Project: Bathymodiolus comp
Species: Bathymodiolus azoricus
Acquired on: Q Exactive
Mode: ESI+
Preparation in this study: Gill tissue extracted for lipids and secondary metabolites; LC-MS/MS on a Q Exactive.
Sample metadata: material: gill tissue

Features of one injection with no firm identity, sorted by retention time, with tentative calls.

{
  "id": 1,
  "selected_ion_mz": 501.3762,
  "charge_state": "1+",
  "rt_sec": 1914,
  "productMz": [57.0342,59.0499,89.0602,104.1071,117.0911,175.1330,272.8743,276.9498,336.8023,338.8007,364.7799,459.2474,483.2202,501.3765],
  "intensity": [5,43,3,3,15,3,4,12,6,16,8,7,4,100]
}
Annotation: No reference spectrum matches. No confident formula. By mass alone: 117.0911 C6H13O2+, 104.1071 C5H14NO+, 89.0602 C4H9O2+, 59.0499 C3H7O+, 57.0342 C3H5O+.

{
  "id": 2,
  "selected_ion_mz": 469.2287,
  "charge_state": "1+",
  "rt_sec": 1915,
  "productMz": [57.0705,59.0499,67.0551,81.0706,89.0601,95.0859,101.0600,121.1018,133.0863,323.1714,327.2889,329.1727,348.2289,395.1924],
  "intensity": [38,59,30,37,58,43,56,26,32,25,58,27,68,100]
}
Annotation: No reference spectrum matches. Tentative formulas, best first: C21H33N4O8+ (86% of fragment height). Precursor loses C6H10O4 to 323.1714. By mass alone: 133.0863 C6H13O3+, 121.1018 C9H13+, 101.0600 C5H9O2+, 95.0859 C7H11+, 89.0601 C4H9O2+, 81.0706 C6H9+, 67.0551 C5H7+, 59.0499 C3H7O+, 57.0705 C4H9+. Often a marker: 133.0863 (polyethylene glycol unit), 89.0601 (polyethylene glycol unit); isomers are possible.

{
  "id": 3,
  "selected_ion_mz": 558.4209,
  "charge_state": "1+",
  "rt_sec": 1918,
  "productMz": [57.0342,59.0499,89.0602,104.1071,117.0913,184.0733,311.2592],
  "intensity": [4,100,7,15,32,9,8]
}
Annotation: [M+NH4]+ of C27H56O10, probably PPG (9), CC(O)COC(C)COC(C)COC(C)COC(C)COC(C)COC(C)COC(C)COC(C)CO. Confidence 0.89.
Peak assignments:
117.0913 = C6H13O2+
89.0602 = C4H9O2+ from *COC(C)CO
59.0499 = C3H7O+
57.0342 = C3H5O+
Ranked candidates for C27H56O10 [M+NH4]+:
PPG (9), CC(O)COC(C)COC(C)COC(C)COC(C)COC(C)COC(C)COC(C)COC(C)CO 89%
other 11%

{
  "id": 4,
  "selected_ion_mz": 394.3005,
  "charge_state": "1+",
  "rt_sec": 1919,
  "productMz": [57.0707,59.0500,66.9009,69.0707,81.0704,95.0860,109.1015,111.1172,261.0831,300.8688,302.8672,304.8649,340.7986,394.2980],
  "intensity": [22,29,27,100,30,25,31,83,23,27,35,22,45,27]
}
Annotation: Likely formula C22H42O4 ([M+Na]+, ion C22H42NaO4+). What was isolated is the M+1 isotope of that ion. Confidence 0.74.

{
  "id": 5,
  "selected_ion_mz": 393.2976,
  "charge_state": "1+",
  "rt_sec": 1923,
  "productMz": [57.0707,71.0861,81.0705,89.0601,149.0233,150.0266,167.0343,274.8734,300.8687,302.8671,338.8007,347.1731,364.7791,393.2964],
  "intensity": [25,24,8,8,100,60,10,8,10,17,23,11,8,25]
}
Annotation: Likely formula C22H42O4 ([M+Na]+, ion C22H42NaO4+).

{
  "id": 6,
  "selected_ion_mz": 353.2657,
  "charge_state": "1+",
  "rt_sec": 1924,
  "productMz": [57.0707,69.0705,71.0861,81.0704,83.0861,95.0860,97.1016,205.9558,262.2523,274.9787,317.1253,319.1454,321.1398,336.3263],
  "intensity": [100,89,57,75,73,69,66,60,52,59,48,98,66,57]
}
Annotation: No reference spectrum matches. No confident formula. By mass alone: 97.1016 C7H13+, 95.0860 C7H11+, 83.0861 C6H11+, 81.0704 C6H9+, 71.0861 C5H11+, 69.0705 C5H9+, 57.0707 C4H9+.

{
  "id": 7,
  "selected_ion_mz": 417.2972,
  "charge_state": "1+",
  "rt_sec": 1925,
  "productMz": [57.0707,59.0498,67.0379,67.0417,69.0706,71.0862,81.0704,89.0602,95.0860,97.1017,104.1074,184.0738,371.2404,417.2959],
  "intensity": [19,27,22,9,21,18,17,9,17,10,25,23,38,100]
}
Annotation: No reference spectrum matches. No confident formula. By mass alone: 104.1074 C5H14NO+, 97.1017 C7H13+, 95.0860 C7H11+, 89.0602 C4H9O2+, 81.0704 C6H9+, 71.0862 C5H11+, 69.0706 C5H9+, 59.0498 C3H7O+, 57.0707 C4H9+. Often a marker: 104.1074 (choline), 89.0602 (polyethylene glycol unit); isomers are possible.

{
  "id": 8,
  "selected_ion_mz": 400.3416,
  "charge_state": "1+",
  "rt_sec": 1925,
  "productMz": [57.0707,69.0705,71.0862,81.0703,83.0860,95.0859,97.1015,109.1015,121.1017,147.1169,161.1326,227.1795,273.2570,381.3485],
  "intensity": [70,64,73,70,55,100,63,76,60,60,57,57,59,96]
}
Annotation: Tentatively the lipid MG 20:2 (C23H42O4, [M+NH4]+). Confidence 0.89.
Peak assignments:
161.1326 = C12H17+
147.1169 = C11H15+
121.1017 = C9H13+
109.1015 = C8H13+
97.1015 = C7H13+
95.0859 = C7H11+
83.0860 = C6H11+
81.0703 = C6H9+
71.0862 = C5H11+
69.0705 = C5H9+
57.0707 = C4H9+

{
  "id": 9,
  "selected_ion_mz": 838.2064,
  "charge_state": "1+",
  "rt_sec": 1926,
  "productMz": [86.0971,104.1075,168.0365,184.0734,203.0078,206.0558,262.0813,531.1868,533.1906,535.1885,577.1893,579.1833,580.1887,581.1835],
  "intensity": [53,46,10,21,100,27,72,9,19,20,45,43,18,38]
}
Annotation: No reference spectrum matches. No confident formula. By mass alone: 104.1075 C5H14NO+, 86.0971 C5H12N+. Often a marker: 104.1075 (choline); isomers are possible.

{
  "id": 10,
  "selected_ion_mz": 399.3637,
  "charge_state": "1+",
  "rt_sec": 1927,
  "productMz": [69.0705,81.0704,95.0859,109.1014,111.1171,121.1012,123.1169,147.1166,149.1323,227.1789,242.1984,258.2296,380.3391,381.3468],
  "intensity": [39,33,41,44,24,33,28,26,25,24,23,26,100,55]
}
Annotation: Likely formula C28H46O ([M+H]+, ion C28H47O+). Confidence 0.71.
Peak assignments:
149.1323 = C11H17+
147.1166 = C11H15+
123.1169 = C9H15+
121.1012 = C9H13+
111.1171 = C8H15+
109.1014 = C8H13+
95.0859 = C7H11+
81.0704 = C6H9+
69.0705 = C5H9+
Ranked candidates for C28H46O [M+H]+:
CC(C)CC=CC(C)C1CCC2C3=CCC4C(C)C(O)CCC4(C)C3CCC21C 9%
27-Nor-4alpha-methyl-5alpha-ergosta-8(14),22-dien-3beta-ol, CCC(C)C=CC(C)C1CCC2=C3CCC4C(C)C(O)CCC4(C)C3CCC21C 5%
episterol, C=C(CCC(C)C1CCC2C3=CCC4CC(O)CCC4(C)C3CCC21C)C(C)C 3%
other 83%

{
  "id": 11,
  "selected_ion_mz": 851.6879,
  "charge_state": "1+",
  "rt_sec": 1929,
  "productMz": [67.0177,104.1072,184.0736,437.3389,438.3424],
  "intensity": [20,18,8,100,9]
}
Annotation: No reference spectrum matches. No confident formula. By mass alone: 104.1072 C5H14NO+, 67.0177 C4H3O+. Often a marker: 104.1072 (choline); isomers are possible.

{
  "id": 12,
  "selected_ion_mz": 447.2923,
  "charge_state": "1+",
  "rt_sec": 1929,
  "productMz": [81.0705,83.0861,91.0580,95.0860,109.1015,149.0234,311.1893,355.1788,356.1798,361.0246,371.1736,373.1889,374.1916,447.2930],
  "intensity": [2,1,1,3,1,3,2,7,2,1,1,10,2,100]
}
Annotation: The ion is C21H44NaO8+. This ion alone may not settle the call.

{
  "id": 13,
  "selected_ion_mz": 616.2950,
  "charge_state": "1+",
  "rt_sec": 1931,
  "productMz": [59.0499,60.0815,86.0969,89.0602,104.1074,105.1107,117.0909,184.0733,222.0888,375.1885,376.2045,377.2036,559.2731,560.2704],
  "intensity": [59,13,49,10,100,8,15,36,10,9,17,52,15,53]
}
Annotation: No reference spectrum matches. Tentative formulas, best first: C33H48NO6P2+ (97% of fragment height). By mass alone: 104.1074 C5H14NO+, 89.0602 C4H9O2+, 86.0969 C5H12N+, 60.0815 C3H10N+, 59.0499 C3H7O+. Often a marker: 104.1074 (choline); isomers are possible.

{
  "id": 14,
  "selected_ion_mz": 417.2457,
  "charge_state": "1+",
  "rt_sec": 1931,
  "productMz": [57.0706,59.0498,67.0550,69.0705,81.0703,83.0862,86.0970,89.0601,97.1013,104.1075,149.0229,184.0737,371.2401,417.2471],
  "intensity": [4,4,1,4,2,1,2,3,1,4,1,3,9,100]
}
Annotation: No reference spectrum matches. No confident formula. By mass alone: 104.1075 C5H14NO+, 97.1013 C7H13+, 89.0601 C4H9O2+, 86.0970 C5H12N+, 83.0862 C6H11+, 81.0703 C6H9+, 69.0705 C5H9+, 67.0550 C5H7+, 59.0498 C3H7O+, 57.0706 C4H9+. Often a marker: 104.1075 (choline), 89.0601 (polyethylene glycol unit); isomers are possible.

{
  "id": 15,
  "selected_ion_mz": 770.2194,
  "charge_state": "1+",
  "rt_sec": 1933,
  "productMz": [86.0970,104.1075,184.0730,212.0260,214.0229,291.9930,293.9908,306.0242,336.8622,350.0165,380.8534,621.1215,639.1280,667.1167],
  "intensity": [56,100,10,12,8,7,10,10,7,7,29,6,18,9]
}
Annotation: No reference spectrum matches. No confident formula. By mass alone: 104.1075 C5H14NO+, 86.0970 C5H12N+. Often a marker: 104.1075 (choline); isomers are possible.
